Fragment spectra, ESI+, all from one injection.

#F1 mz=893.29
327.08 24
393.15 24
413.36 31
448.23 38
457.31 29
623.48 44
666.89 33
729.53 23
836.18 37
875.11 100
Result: The ion is C38H53O24+. This ion alone may not settle the call. It comes off at 2092 s. Collision energy 35.

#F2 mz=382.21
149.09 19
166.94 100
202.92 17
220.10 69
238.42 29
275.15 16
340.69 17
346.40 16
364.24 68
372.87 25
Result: Ion formula probably C16H32NO9+. This spectrum alone may not be enough to confirm it. It comes off at 1779 s. Collision energy 35.

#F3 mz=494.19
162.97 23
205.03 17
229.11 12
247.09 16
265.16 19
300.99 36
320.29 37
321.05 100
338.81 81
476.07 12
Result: The ion is C20H32NO13+. This scan alone may not settle the call. It comes off at 1901 s. Collision energy 35.

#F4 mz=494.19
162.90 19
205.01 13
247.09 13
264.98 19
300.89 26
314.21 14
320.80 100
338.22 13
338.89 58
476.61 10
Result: The ion is C20H32NO13+. This scan alone may not settle the call. It comes off at 1870 s. Collision energy 35.

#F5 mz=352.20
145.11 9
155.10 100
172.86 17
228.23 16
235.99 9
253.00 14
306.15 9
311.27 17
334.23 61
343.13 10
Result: Ion formula probably C15H30NO8+. This spectrum alone may not be enough to confirm it. It comes off at 1811 s. Collision energy 35.

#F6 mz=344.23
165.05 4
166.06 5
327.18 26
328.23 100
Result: The ion is C14H34NO8+. This ion alone may not settle the call. It comes off at 2191 s. Collision energy 35.

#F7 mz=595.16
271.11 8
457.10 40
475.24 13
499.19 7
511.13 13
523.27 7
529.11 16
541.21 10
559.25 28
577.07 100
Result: Ion formula probably C27H31O15+. This ion alone may not settle the call. It comes off at 2076 s. Collision energy 35.

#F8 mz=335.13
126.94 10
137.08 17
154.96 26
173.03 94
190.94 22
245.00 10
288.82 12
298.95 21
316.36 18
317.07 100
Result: Ion formula probably C14H23O9+. This spectrum alone may not be enough to confirm it. The spectrum may be mixed. It comes off at 1814 s. Collision energy 35.

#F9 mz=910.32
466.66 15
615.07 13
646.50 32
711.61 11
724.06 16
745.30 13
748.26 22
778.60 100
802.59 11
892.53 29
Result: The ion is C38H56NO24+. This ion alone may not settle the call. It comes off at 2085 s. Collision energy 35.

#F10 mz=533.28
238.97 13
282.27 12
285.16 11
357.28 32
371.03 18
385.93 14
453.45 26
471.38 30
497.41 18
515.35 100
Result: Ion formula probably C22H45O14+. This ion alone may not settle the call. It comes off at 2118 s. Collision energy 35.

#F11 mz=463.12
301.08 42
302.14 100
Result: The ion is C22H23O11+. This scan alone may not settle the call. It comes off at 2195 s. Collision energy 35.

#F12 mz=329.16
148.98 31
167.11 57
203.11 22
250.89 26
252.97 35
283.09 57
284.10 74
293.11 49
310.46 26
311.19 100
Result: The ion is C16H25O7+. May be an in-source fragment. It comes off at 1882 s. Collision energy 35.

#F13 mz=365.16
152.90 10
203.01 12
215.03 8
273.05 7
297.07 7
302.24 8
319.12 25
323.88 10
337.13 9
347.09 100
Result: The ion is C14H30KO8+. This ion alone may not settle the call. It comes off at 2190 s. Collision energy 35.

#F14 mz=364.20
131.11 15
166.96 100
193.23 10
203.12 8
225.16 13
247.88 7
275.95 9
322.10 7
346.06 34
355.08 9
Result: The ion is C16H30NO8+. This ion alone may not settle the call. It comes off at 1863 s. Collision energy 35.

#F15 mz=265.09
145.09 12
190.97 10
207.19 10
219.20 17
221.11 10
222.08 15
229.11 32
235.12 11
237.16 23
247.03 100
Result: Ion formula probably C10H17O8+. This spectrum alone may not be enough to confirm it. It comes off at 2148 s. Collision energy 35.

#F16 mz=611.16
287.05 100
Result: The ion is C27H31O16+. This scan alone may not settle the call. It comes off at 1972 s. Collision energy 35.

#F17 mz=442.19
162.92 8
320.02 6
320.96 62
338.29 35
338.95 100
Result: The ion is C17H32NO12+. This scan alone may not settle the call. It comes off at 1993 s. Collision energy 35.

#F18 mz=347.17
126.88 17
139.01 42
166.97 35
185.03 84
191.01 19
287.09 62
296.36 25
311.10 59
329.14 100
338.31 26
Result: Ion formula probably C16H27O8+. This spectrum alone may not be enough to confirm it. It comes off at 1967 s. Collision energy 35.

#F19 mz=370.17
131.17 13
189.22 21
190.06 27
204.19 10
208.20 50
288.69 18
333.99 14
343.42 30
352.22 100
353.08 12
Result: Ion formula probably C14H28NO10+. This spectrum alone may not be enough to confirm it. It comes off at 1846 s. Collision energy 35.

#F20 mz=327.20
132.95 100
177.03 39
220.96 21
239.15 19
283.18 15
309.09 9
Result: The ion is C14H31O8+. This scan alone may not settle the call. It comes off at 2190 s. Collision energy 35.

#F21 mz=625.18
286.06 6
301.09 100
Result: The ion is C28H33O16+. This scan alone may not settle the call. Estimated probability 0.97. It comes off at 2088 s. Collision energy 35.

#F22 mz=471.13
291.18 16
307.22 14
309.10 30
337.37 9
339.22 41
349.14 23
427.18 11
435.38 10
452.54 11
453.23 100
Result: The ion is C19H28KO11+. This ion alone may not settle the call. It comes off at 2042 s. Collision energy 35.

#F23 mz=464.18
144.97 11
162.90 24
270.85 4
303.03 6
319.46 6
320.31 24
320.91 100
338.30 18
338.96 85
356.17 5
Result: The ion is C19H30NO12+. This scan alone may not settle the call. It comes off at 2081 s. Collision energy 35.

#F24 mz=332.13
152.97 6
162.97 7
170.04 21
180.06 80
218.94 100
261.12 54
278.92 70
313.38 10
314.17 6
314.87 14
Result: Ion formula probably C14H22NO8+. This spectrum alone may not be enough to confirm it. It comes off at 1902 s. Collision energy 35.

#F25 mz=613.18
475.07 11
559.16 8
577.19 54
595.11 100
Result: Ion formula probably C27H33O16+. This scan alone may not settle the call. It comes off at 2072 s. Collision energy 35.

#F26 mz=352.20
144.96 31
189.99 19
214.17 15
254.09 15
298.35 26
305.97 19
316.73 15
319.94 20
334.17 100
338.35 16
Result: Ion formula probably C15H30NO8+. This spectrum alone may not be enough to confirm it. It comes off at 1925 s. Collision energy 35.

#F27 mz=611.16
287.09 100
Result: The ion is C27H31O16+. This scan alone may not settle the call. Estimated probability 0.94. It comes off at 1975 s. Collision energy 35.
Structure candidates, most likely first: Cyanidin-3-O-sophoroside, [O-]c1cc(-c2[o+]c3cc(O)cc(O)c3cc2OC2OC(CO)C(O)C(O)C2OC2OC(CO)C(O)C(O)C2O)ccc1O as [M+H]+, p=0.07 | Luteolin-7,3'-di-O-glucoside, O=c1cc(-c2ccc(O)c(OC3OC(CO)C(O)C(O)C3O)c2)oc2cc(OC3OC(CO)C(O)C(O)C3O)cc(O)c12 as [M+H]+, p=0.04 | Cyanidin 3-gentiobioside, OCC1OC(OCC2OC(Oc3cc4c(O)cc(O)cc4[o+]c3-c3ccc(O)c(O)c3)C(O)C(O)C2O)C(O)C(O)C1O as [M]+, p=0.03 | Cyanidin 3,3'-diglucoside, OCC1OC(Oc2cc(-c3[o+]c4cc(O)cc(O)c4cc3OC3OC(CO)C(O)C(O)C3O)ccc2O)C(O)C(O)C1O as [M]+, p=0.03 | not listed, p=0.83

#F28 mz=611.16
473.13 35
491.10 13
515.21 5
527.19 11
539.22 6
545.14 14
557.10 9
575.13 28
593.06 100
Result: Ion formula probably C27H31O16+. This scan alone may not settle the call. It comes off at 2138 s. Collision energy 35.

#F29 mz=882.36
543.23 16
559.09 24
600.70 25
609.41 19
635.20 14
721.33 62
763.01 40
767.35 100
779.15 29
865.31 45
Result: The ion is C38H60NO22+. This ion alone may not settle the call. It comes off at 2042 s. Collision energy 35.

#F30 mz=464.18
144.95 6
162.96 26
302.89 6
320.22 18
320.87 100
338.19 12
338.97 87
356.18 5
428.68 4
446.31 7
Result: The ion is C19H30NO12+. This scan alone may not settle the call. It comes off at 2114 s. Collision energy 35.

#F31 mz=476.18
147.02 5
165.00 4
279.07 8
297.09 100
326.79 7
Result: The ion is C20H30NO12+. This scan alone may not settle the call. The spectrum may be mixed. It comes off at 2166 s. Collision energy 35.

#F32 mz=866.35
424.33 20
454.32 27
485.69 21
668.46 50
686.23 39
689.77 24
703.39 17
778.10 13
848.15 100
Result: The ion is C34H60NO24+. This ion alone may not settle the call. It comes off at 2005 s. Collision energy 35.

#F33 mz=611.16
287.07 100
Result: The ion is C27H31O16+. This scan alone may not settle the call. It comes off at 1974 s. Collision energy 35.

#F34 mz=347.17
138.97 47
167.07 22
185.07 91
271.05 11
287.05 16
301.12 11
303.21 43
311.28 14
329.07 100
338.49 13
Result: Ion formula probably C16H27O8+. May be an in-source fragment. It comes off at 1881 s. Collision energy 35.

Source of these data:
Listed for the study as a whole: Petroselinum crispum, blank sample
Mass spectrometer: LTQ-FT (Thermo Fisher Scientific)
This injection: treatment: greenhouse grown, 15N labeled; tissue: shoot; organism: Petroselinum crispum; cultivar: Paramount
Study: LC-MS analysis of parsley
Accession: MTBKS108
